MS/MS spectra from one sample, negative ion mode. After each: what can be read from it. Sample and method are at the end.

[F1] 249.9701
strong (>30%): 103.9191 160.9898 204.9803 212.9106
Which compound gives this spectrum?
Likely inorganic or metal-containing ion. The spectrum may be mixed. Retention 5.2 min. Energy setting: 30.

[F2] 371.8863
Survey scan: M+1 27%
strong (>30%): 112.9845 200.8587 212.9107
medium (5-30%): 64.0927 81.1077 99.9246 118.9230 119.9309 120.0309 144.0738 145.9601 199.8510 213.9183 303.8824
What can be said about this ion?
Likely inorganic or metal-containing ion. Retention 5.2 min. Energy setting: 30.

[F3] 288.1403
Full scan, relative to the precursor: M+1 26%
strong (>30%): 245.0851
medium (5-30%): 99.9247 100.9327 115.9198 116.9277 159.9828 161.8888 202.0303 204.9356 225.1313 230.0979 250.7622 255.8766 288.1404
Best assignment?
Tentative formulas, best first: C20H18NO- (score 0.20, explains 29%). Retention 5.2 min. Energy setting: 30.

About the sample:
MS platform: Thermo Q Exactive HF-X Orbitrap
Sample metadata: run type: pooled QC; method: reversed phase C30, polarity switching; chromatography: Reversed phase; Thermo Accucore C30 (150 x 2.1 mm, 2.6 µm); sec fraction: QC Pool; sample source: Plasma VLDL Fraction
Data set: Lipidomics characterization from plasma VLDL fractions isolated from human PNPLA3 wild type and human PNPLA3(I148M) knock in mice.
